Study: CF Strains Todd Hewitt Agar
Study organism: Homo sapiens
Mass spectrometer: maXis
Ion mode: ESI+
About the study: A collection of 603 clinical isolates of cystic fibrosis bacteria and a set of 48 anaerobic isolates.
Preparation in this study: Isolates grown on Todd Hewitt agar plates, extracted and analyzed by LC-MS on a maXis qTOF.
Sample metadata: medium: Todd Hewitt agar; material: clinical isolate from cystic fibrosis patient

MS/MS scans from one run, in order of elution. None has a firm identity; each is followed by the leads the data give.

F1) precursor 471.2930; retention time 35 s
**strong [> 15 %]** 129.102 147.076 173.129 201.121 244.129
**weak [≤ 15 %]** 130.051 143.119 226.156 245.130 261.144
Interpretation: Likely formula C21H38N6O6 ([M+H]+, ion C21H39N6O6+). This scan alone may not settle the call. Estimated probability 0.80.
Peaks:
- 129.102 C6H13N2O+
- 147.076 C5H11N2O3+
- 173.129 C8H17N2O2+
- 244.129 C10H18N3O4+
- 261.144 C11H21N2O5+
Candidates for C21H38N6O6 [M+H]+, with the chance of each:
- CC(C)C(NC(=O)C(N)CCCCN)C(=O)N1CCCC1C(=O)NC(CCC(N)=O)C(=O)O (in silico), p=0.13
- something else, p=0.87

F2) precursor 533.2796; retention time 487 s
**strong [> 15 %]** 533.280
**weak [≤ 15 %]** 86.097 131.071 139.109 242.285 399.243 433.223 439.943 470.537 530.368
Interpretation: Tentatively 2-Anilino-3-methyl-6-(dibutylamino)fluoran, CCCCN(CCCC)c1ccc2c(c1)Oc1cc(C)c(Nc3ccccc3)cc1C21OC(=O)c2ccccc21 (C35H36N2O3, [M+H]+).

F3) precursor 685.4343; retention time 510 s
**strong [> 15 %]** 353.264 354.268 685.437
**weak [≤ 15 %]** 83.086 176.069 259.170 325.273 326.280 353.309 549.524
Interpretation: Best ion formula, uncertain: C42H63NaO4P+. Another ion of the same compound would help confirm this.
